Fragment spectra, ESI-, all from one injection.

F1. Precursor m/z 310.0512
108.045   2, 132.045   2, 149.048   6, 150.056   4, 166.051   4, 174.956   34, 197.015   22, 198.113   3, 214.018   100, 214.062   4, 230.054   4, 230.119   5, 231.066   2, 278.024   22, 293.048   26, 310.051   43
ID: Precursor loses CH4O to 278.024. Best ion formula, uncertain: C12H12N3O5S-. Likely class: Benzene and substituted derivatives. Confidence 0.74. Collision energy 20.

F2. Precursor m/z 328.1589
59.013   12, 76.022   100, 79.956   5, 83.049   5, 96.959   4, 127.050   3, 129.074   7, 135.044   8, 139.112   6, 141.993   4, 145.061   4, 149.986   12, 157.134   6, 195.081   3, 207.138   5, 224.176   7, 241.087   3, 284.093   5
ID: Formula candidates: C16H26NO4S- (score 0.56, explains 74%). Top candidate: [M-H]- of C16H27NO4S. If C16H26NO4S-: fragments: 149.986 C3H4NO4S-, 139.112 C9H15O-, 135.044 C8H7O2-, 129.074 C7H13S-, 76.022 C2H6NS-, 59.013 C2H3O2-. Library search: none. Collision energy 50.

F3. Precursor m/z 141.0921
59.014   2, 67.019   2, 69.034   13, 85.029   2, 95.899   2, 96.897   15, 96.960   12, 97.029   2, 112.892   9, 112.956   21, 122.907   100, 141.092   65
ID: C8H13O2-; most likely C8H14O2 as [M-H]-. No structure assigned. Collision energy 30.

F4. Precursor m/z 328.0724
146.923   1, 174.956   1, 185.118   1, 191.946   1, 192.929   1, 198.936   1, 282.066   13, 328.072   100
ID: Precursor loses CH2O2 to 282.066. Formula candidates: C10H18NO9S- (score 0.11, explains 60%). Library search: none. Collision energy 10.

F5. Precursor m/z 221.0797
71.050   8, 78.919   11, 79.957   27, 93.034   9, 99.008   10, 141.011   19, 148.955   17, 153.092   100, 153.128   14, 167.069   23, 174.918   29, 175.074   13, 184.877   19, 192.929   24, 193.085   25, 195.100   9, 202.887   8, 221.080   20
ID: Precursor loses CO to 193.085, CH2O2 to 175.074. Fragments with one fitting formula: 99.008 C4H3O3-. Formula: undetermined. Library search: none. Collision energy 40.

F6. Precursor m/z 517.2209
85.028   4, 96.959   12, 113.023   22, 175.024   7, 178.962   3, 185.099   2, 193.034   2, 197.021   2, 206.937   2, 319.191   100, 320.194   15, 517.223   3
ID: Best ion formula, uncertain: C25H38ClO9-. Confidence 0.62. Collision energy 30.

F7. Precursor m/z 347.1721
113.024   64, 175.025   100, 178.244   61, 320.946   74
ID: C16H27O8-; most likely C16H28O8 as [M-H]-. No structure assigned. Confidence 0.89. Collision energy 10.
Chance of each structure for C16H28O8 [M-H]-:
- 6-decanoyloxy-3,4,5-trihydroxyoxane-2-carboxylic acid, CCCCCCCCCC(=O)OC1OC(C(=O)O)C(O)C(O)C1O (in silico) 15%
- none of these 85%

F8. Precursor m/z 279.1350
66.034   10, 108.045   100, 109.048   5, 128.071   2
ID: Fragments: 108.045 C6H6NO-, 66.034 C4H4N-. C14H19N2O4-; most likely C14H20N2O4 as [M-H]-. No structure assigned. Confidence 0.72. Collision energy 50.

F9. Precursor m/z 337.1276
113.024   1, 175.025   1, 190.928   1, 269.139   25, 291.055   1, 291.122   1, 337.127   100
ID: C15H22NaO7-; most likely C14H22O5 as [M-H+HCOONa]-. No structure assigned. This ion alone may not settle the call. Confidence 0.83. Collision energy 10.

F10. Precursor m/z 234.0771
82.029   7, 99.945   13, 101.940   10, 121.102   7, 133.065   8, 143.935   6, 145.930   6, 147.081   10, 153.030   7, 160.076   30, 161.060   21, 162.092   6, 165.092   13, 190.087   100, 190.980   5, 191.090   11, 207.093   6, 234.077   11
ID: Precursor loses CO2 to 190.087, C2H2O3 to 160.076. Peaks explained: 190.087 C11H12NO2-, 161.060 C10H9O2-, 160.076 C10H10NO-, 147.081 C10H11O-. C12H12NO4-; most likely C12H13NO4 as [M-H]-. No structure assigned. Confidence 0.84. Collision energy 25.

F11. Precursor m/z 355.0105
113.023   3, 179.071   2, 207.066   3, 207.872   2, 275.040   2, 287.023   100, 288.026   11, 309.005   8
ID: Formula candidates: C18H11O4S2- (score 0.43, explains 77%). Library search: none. Collision energy 20.

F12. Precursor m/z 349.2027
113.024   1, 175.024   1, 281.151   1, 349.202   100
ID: Ion formula C20H29O5-; adduct and structure open. Collision energy 10.

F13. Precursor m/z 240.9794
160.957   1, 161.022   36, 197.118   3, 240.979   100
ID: Precursor loses SO3 to 161.022. C7H4F3O4S-; most likely C7H5F3O4S as [M-H]-. No structure assigned. Confidence 0.89. Collision energy 15.
Chance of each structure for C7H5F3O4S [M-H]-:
- [3-(trifluoromethyl)phenyl] hydrogen sulfate, O=S(=O)(O)Oc1cccc(C(F)(F)F)c1 (in silico) 7%
- [4-(trifluoromethyl)phenyl] hydrogen sulfate, O=S(=O)(O)Oc1ccc(C(F)(F)F)cc1 (in silico) 4%
- [2-(trifluoromethyl)phenyl] hydrogen sulfate, O=S(=O)(O)Oc1ccccc1C(F)(F)F 4%
- none of these 85%

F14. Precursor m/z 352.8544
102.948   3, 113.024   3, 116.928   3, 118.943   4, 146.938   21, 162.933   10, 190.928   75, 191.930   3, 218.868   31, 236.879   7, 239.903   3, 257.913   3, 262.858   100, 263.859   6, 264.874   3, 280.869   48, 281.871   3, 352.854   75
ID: Reads as inorganic or metal-containing ion. Confidence 0.80. Collision energy 10.

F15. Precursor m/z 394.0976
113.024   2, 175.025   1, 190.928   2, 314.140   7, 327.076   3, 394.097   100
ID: Precursor loses SO3 to 314.140. Formula candidates: C18H20NO7S- (score 0.50, explains 83%). Top candidate: [M-H]- of C18H21NO7S. If C18H20NO7S-: fragments: 314.140 C18H20NO4-, 113.024 C5H5O3-. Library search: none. Collision energy 15.

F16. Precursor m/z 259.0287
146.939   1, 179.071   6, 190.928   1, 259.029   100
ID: Precursor loses SO3 to 179.071. Best ion formula, uncertain: C10H11O6S-. Confidence 0.66. Collision energy 10.

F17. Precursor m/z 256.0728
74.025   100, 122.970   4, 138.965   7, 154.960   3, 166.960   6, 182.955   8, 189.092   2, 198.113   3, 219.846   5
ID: Fragments with one fitting formula: 74.025 C2H4NO2-. Commonly read as 74.025 (glycinate), though other structures fit. Formula candidates: C13H10N3O3- (score 0.17, explains 33%). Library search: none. Collision energy 40.

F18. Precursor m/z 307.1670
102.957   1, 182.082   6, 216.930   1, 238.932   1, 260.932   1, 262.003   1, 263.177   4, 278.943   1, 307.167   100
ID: Precursor loses CO2 to 263.177. C16H23N2O4-; most likely C16H24N2O4 as [M-H]-. No structure assigned. Confidence 0.79. Collision energy 10.

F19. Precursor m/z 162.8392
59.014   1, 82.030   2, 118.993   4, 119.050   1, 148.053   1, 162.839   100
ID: Formula: undetermined. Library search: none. Collision energy 15.

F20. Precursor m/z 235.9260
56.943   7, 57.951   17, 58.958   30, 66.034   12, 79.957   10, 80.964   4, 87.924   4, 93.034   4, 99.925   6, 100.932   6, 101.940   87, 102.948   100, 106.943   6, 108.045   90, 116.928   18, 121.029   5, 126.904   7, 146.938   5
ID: Reads as inorganic or metal-containing ion. Confidence 0.80. Collision energy 50.

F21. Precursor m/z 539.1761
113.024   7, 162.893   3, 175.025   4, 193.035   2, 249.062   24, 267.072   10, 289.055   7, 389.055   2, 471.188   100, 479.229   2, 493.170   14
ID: Precursor loses CH2O2 to 493.170. Fragments with one fitting formula: 113.024 C5H5O3-. Formula candidates: C25H31O13- (score 0.46, explains 84%); C18H36O16P- (score 0.30, explains 90%). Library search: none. Collision energy 25.

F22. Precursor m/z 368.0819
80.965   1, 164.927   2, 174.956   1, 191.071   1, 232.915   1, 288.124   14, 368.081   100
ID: Precursor loses SO3 to 288.124. Best ion formula, uncertain: C16H18NO7S-. Confidence 0.56. Collision energy 20.

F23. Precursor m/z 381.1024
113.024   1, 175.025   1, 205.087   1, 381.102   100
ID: C18H21O7S-; most likely C18H22O7S as [M-H]-. No structure assigned. A better scan would help confirm this. Confidence 0.89. Collision energy 15.

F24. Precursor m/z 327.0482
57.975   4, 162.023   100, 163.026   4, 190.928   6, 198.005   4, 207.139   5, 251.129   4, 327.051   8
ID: Formula candidates: C13H15N2O4S2- (score 0.55, explains 60%). Top candidate: [M-H]- of C13H16N2O4S2. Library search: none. Collision energy 10.

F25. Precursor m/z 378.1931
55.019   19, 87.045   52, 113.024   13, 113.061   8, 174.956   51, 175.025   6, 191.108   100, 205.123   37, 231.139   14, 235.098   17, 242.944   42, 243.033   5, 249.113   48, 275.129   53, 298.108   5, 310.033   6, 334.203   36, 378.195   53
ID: Precursor loses CO2 to 334.203. Best ion formula, uncertain: C20H28NO6-. Confidence 0.57. Collision energy 15.

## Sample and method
Source given for the study: Homo sapiens
Study: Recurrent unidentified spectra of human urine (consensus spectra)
